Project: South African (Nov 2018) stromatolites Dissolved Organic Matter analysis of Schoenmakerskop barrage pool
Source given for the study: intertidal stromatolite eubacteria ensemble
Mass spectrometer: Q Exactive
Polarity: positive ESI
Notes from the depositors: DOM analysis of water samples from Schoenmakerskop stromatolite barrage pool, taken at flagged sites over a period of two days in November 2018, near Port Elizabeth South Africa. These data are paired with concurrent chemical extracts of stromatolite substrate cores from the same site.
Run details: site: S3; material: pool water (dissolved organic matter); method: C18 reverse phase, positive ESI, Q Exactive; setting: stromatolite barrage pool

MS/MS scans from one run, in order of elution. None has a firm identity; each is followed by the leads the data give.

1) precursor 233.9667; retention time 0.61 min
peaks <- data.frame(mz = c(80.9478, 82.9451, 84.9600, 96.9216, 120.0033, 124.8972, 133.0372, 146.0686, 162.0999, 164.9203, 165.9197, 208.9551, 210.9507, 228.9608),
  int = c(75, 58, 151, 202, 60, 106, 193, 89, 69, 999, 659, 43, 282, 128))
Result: Reads as inorganic or metal-containing ion. Confidence 0.65.

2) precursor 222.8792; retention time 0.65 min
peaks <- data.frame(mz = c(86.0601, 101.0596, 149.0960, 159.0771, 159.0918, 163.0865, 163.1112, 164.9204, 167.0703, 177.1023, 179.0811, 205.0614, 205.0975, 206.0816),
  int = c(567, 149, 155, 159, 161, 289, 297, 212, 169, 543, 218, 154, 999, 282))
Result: Unknown.

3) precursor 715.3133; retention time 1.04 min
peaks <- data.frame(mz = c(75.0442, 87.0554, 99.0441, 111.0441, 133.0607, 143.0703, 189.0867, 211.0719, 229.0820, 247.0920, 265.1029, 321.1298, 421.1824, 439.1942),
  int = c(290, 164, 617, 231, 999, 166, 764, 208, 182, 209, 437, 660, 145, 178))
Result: Candidate ion formulas, none certain: C29H51N2O18+ (96% of fragment height). If C29H51N2O18+: fragments: 421.1824 C17H29N2O10+, 321.1298 C12H21N2O8+, 265.1029 C9H17N2O7+, 247.0920 C9H15N2O6+, 229.0820 C9H13N2O5+, 211.0719 C9H11N2O4+, 189.0867 C7H13N2O4+, 143.0703 C7H11O3+, 133.0607 C4H9N2O3+, 111.0441 C6H7O2+, 99.0441 C5H7O2+, 87.0554 C3H7N2O+, 75.0442 C3H7O2+.

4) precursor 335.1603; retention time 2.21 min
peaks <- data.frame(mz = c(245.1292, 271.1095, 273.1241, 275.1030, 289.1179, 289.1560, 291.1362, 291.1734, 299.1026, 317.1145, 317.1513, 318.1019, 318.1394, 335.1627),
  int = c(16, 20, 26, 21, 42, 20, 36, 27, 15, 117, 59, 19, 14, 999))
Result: Losses from the precursor: C2H6O to 289.1179.

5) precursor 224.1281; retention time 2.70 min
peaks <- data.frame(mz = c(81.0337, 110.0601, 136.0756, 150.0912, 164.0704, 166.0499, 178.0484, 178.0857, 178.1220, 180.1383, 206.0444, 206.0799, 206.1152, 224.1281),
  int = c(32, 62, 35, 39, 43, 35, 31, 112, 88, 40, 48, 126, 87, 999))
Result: Composition C12H18NO3+; not identified further. Confidence 0.99.
Peak formulas, by exact mass: m/z 224.1281 C12H18NO3+ (precursor); m/z 180.1383 C11H18NO+; m/z 178.1220 C11H16NO+; m/z 178.0857 C10H12NO2+; m/z 166.0499 C8H8NO3+; m/z 164.0704 C9H10NO2+; m/z 150.0912 C9H12NO+; m/z 136.0756 C8H10NO+; m/z 110.0601 C6H8NO+; m/z 81.0337 C5H5O+

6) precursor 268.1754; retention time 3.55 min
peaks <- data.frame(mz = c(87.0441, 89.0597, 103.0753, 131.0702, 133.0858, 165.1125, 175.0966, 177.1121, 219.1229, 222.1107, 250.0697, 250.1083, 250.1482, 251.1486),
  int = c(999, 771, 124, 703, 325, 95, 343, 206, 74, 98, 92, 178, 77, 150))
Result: Losses from the precursor: NH3 to 251.1486, C3H9NO2 to 177.1121. Candidate ion formulas, none certain: C11H26NO6+ (79% of fragment height). The first would be C11H22O6 as [M+NH4]+. If C11H26NO6+: peaks explained: 251.1486 C11H23O6+, 219.1229 C10H19O5+, 177.1121 C8H17O4+, 175.0966 C8H15O4+, 165.1125 C7H17O4+, 131.0702 C6H11O3+, 103.0753 C5H11O2+, 89.0597 C4H9O2+, 87.0441 C4H7O2+.

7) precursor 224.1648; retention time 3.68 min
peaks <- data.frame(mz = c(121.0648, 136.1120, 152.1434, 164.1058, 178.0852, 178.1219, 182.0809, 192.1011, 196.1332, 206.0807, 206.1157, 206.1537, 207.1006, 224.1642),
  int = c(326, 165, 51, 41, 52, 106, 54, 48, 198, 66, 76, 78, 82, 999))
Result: C13H22NO2+; most likely C13H21NO2 as [M+H]+. No structure assigned. Confidence 0.84.
Peak formulas, by exact mass: m/z 224.1642 C13H22NO2+ (precursor); m/z 206.1537 C13H20NO+; m/z 196.1332 C11H18NO2+; m/z 178.1219 C11H16NO+; m/z 152.1434 C10H18N+; m/z 136.1120 C9H14N+; m/z 121.0648 C8H9O+

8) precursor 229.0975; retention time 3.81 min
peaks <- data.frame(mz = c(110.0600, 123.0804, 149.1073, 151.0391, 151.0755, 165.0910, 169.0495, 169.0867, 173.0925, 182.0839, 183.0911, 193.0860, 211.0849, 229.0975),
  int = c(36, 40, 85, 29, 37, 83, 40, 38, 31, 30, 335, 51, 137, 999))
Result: C13H13N2O2+; most likely C13H12N2O2 as [M+H]+. No structure assigned.
